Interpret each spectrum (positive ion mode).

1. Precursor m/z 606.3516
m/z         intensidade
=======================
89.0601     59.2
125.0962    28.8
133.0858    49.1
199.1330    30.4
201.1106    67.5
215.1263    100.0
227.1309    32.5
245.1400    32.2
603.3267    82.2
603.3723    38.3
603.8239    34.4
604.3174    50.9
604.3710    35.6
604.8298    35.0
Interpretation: Low-mass fragments fit 133.0858 C6H13O3+, 125.0962 C8H13O+, 89.0601 C4H9O2+. Possible markers: 133.0858 (polyethylene glycol unit), 89.0601 (polyethylene glycol unit). No confident formula. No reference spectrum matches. tR 4.4 min.

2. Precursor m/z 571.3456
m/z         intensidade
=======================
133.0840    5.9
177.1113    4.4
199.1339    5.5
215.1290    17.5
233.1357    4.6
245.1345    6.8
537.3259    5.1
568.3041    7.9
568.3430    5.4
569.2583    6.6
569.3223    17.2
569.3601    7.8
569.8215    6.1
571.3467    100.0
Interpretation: No confident formula. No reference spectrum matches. tR 4.5 min.

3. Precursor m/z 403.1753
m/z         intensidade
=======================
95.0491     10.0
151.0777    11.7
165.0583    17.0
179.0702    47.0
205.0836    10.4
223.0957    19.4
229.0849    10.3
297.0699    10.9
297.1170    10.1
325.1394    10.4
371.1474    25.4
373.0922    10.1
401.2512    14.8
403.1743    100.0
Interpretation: Likely formula C22H26O7 ([M+H]+, ion C22H27O7+). tR 4.5 min.

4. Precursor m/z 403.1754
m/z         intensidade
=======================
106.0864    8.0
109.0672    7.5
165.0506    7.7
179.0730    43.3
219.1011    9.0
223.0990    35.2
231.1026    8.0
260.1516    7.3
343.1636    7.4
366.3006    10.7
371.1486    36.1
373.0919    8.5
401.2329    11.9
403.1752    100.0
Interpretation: Likely formula C22H26O7 ([M+H]+, ion C22H27O7+). tR 4.5 min.

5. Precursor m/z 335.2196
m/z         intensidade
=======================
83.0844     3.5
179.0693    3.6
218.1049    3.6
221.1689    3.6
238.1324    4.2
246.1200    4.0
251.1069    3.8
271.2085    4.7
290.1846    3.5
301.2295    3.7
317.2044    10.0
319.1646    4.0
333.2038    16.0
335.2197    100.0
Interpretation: Best ion formula, uncertain: C18H32NaO4+. tR 4.5 min.

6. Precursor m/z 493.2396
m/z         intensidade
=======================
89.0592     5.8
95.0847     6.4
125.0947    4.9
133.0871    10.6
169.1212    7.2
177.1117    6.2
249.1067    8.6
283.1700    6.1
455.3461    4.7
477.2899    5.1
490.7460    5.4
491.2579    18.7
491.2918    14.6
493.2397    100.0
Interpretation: Low-mass fragments fit 95.0847 C7H11+, 89.0592 C4H9O2+. Possible markers: 89.0592 (polyethylene glycol unit). No confident formula. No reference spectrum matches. tR 4.5 min.

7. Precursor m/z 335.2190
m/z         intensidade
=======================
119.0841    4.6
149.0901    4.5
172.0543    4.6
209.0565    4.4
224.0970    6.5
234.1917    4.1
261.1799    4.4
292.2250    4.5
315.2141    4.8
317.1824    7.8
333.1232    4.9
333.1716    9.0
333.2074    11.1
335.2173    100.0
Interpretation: Best ion formula, uncertain: C18H32NaO4+. A better scan would help confirm this. tR 4.5 min.

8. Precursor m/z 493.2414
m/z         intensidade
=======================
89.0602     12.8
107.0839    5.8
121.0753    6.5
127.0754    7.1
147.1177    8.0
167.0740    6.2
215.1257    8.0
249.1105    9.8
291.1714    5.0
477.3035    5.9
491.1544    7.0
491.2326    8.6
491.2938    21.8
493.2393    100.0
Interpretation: Best ion formula, uncertain: C24H38NaO9+. Another ion of the same compound would help confirm this. tR 4.5 min.

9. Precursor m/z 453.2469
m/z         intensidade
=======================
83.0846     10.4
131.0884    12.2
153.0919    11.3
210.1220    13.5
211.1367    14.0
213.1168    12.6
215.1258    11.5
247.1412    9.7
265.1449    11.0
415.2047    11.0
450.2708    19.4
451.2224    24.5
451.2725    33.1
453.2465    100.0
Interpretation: No confident formula. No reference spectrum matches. tR 4.5 min.

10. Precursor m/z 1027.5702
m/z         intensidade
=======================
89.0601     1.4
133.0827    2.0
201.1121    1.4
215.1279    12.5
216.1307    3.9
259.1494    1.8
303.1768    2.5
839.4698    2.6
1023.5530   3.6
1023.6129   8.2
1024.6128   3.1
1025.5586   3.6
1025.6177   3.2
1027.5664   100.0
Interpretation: Low-mass fragments fit 89.0601 C4H9O2+. No confident formula. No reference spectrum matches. tR 4.5 min.

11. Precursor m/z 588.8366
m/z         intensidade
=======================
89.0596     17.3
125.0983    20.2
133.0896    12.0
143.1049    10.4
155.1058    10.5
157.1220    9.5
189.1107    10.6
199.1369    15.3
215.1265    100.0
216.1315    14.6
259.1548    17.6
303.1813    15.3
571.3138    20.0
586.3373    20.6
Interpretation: Low-mass fragments fit 157.1220 C9H17O2+, 89.0596 C4H9O2+. Possible markers: 89.0596 (polyethylene glycol unit). No confident formula. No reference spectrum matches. tR 4.6 min.

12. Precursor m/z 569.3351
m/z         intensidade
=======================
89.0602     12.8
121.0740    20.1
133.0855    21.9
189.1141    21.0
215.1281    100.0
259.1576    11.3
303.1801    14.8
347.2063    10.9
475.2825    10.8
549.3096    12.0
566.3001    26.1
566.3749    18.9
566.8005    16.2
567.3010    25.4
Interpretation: Best ion formula, uncertain: C30H49O10+. A better scan would help confirm this. tR 4.6 min.

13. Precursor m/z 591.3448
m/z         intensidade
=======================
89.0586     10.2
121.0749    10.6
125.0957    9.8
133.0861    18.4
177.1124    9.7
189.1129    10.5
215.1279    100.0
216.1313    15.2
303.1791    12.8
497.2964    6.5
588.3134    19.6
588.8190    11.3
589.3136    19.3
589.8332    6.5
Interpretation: Low-mass fragments fit 133.0861 C6H13O3+, 125.0957 C8H13O+. Possible markers: 133.0861 (polyethylene glycol unit). No confident formula. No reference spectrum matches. tR 4.6 min.

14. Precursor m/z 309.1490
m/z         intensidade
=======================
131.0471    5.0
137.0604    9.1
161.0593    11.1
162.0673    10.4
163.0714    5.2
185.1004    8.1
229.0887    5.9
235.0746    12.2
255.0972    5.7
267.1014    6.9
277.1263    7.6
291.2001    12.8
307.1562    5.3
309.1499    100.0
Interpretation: Composition C20H21O3+; not identified further. A better scan would help confirm this. tR 4.6 min.

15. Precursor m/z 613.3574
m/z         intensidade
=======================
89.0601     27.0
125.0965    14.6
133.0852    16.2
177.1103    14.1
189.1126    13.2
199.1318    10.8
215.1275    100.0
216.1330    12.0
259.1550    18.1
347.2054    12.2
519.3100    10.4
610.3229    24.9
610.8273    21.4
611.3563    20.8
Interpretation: Low-mass fragments fit 125.0965 C8H13O+, 89.0601 C4H9O2+. Possible markers: 89.0601 (polyethylene glycol unit). No confident formula. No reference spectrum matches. tR 4.6 min.

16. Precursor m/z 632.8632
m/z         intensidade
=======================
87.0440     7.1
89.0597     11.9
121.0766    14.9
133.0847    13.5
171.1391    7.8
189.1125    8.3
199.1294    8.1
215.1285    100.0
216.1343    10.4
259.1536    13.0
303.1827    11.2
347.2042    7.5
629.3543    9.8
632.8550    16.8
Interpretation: Low-mass fragments fit 89.0597 C4H9O2+, 87.0440 C4H7O2+. No confident formula. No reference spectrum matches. tR 4.6 min.

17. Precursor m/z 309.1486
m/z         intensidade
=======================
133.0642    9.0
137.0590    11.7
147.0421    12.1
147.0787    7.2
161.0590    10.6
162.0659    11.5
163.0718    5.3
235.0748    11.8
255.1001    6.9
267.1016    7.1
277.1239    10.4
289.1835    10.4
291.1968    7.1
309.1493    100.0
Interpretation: Composition C20H21O3+; not identified further. A better scan would help confirm this. tR 4.6 min.

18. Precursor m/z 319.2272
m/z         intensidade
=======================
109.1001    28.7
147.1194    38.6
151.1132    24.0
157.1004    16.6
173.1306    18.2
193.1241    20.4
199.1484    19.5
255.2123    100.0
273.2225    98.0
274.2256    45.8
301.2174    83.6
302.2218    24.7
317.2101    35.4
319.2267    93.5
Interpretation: Composition C20H31O3+; not identified further. A better scan would help confirm this. tR 4.6 min.

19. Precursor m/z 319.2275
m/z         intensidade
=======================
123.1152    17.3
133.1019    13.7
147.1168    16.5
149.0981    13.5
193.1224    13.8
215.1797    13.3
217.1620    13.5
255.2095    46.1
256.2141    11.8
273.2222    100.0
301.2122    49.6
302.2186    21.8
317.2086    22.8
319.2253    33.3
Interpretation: Composition C20H31O3+; not identified further. A better scan would help confirm this. tR 4.6 min.

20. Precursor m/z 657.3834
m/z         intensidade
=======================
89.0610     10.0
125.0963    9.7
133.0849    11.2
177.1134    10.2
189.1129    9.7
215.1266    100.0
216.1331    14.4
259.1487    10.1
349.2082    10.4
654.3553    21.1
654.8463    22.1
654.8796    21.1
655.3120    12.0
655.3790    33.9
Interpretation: Low-mass fragments fit 125.0963 C8H13O+. No confident formula. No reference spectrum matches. tR 4.6 min.

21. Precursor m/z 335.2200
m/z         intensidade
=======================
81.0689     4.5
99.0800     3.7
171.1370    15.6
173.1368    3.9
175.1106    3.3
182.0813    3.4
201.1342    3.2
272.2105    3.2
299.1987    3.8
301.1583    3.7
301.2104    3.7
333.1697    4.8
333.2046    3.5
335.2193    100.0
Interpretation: Best ion formula, uncertain: C18H32NaO4+. A better scan would help confirm this. tR 4.7 min.

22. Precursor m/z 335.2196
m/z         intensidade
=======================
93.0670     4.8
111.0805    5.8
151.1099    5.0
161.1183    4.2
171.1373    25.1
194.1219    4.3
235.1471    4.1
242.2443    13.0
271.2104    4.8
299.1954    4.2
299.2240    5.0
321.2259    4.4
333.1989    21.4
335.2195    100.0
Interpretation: Best ion formula, uncertain: C18H32NaO4+. tR 4.7 min.

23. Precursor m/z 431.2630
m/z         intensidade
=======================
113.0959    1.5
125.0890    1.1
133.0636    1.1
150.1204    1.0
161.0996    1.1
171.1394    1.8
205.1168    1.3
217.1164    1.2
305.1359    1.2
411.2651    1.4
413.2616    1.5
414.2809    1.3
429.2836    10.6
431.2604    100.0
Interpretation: Low-mass fragments fit 113.0959 C7H13O+. No confident formula. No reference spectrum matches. tR 4.7 min.

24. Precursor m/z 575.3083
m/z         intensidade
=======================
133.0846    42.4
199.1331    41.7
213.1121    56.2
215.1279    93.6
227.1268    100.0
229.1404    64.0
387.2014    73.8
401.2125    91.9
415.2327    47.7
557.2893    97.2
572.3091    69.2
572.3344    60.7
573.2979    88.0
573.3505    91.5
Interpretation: Best ion formula, uncertain: C28H47O12+. A better scan would help confirm this. tR 4.7 min.

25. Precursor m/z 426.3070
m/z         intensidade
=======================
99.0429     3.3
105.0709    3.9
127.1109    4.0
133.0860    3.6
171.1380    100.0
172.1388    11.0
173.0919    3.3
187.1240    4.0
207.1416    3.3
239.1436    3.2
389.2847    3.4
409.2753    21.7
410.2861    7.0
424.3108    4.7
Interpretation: Low-mass fragments fit 171.1380 C10H19O2+. Candidate ion formulas, none certain: C20H44NO8+ (36% of fragment height). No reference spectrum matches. tR 4.7 min.

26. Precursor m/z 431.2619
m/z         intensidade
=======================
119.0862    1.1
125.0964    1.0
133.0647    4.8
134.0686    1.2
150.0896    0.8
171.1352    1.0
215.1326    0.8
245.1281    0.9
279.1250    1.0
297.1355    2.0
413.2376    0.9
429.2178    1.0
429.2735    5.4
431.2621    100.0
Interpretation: Best ion formula, uncertain: C20H40NaO8+. Another ion of the same compound would help confirm this. tR 4.7 min.

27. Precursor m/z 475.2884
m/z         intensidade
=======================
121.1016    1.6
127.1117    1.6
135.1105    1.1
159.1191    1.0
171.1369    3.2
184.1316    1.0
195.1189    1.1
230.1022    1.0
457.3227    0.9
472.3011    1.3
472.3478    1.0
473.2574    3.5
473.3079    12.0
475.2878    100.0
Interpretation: Low-mass fragments fit 127.1117 C8H15O+, 121.1016 C9H13+. No confident formula. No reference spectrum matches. tR 4.8 min.

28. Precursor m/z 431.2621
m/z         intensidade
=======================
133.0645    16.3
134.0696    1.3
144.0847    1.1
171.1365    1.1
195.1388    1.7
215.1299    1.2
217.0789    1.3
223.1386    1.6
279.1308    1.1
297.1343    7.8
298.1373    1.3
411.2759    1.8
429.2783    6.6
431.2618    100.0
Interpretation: Best ion formula, uncertain: C20H40NaO8+. Another ion of the same compound would help confirm this. tR 4.8 min.

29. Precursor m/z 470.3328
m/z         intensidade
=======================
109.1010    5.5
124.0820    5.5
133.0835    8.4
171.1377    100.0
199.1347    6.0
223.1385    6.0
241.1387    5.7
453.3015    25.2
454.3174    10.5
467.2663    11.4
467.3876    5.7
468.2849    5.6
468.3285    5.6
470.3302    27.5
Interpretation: Likely formula C22H44O9 ([M+NH4]+, ion C22H48NO9+). Class: Fatty Acyls. A better scan would help confirm this. Confidence 0.92. tR 4.8 min.
Ranked candidates for C22H44O9 [M+NH4]+: CCCCCCCC(=O)OCCOCCOCCOCCOCCOCCOCCO: 0.44; CCCCC(CC)C(=O)OCCOCCOCCOCCOCCOCCOCCO: 0.22; none of these: 0.34
Assigned peaks: 109.1010: C8H13+; 171.1377: C10H19O2+; 470.3302: precursor
